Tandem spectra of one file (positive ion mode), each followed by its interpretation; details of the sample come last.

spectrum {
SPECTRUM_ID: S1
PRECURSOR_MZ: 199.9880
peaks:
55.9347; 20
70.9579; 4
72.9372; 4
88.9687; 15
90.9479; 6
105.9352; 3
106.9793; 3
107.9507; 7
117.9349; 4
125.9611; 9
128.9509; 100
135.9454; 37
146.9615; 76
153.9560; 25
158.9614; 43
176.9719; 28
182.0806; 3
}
Reads as inorganic or metal-containing ion. tR 2.0 min.

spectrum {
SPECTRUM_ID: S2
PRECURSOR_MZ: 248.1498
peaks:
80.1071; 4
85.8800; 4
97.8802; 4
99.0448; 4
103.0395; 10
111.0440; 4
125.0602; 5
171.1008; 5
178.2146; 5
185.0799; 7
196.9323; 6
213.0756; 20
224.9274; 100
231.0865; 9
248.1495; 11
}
Tentative composition C11H22NO5+. This scan alone may not settle the call. Some main peaks are unassigned, so the spectrum may be mixed. tR 2.0 min.

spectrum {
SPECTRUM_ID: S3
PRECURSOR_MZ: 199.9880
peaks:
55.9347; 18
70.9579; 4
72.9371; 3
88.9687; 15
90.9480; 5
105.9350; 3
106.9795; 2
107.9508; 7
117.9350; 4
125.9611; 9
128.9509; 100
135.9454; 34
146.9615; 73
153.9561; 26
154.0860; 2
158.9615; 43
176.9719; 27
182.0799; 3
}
Reads as inorganic or metal-containing ion. tR 1.9 min.

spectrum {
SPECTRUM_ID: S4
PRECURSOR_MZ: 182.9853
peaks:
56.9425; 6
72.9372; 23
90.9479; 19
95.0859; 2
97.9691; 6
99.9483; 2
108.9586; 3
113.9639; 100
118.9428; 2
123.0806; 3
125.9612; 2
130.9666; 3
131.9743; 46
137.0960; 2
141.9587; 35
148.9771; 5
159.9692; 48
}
Reads as inorganic or metal-containing ion. tR 1.9 min.

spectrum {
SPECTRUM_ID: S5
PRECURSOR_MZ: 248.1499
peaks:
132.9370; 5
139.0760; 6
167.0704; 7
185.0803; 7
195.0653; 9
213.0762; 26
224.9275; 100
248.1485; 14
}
Tentative composition C11H22NO5+. This scan alone may not settle the call. Some main peaks are unassigned, so the spectrum may be mixed. tR 1.9 min.

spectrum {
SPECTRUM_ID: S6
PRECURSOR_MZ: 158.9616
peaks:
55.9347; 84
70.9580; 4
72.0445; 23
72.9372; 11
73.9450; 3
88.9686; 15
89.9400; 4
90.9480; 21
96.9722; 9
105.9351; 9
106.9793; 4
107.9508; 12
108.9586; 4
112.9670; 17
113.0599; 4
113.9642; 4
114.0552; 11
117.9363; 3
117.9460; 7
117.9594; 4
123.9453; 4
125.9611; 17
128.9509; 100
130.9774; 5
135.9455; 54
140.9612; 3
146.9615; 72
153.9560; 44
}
Reads as inorganic or metal-containing ion. tR 1.9 min.

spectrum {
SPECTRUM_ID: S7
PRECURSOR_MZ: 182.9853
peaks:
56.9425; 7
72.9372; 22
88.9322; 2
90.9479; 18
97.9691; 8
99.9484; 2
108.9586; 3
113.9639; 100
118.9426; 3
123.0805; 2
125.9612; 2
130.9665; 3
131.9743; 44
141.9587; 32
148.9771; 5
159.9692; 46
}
Reads as inorganic or metal-containing ion. tR 2.0 min.

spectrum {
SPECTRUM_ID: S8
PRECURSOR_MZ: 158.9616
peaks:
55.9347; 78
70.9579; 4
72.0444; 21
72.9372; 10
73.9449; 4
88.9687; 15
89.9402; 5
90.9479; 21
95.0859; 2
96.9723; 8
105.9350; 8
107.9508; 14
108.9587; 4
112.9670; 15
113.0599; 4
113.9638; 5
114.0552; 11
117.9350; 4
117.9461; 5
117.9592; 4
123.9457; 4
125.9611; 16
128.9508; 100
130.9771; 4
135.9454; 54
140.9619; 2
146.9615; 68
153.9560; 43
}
Reads as inorganic or metal-containing ion. tR 2.0 min.

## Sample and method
Species named by the depositors: Cyanobacteria
Mass spectrometer: Q Exactive
Preparation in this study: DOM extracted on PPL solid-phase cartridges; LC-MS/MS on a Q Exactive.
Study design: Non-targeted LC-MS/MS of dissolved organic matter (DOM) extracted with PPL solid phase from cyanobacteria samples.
Extract: PPL solid phase extraction
Material: dissolved organic matter PPL extract
Project: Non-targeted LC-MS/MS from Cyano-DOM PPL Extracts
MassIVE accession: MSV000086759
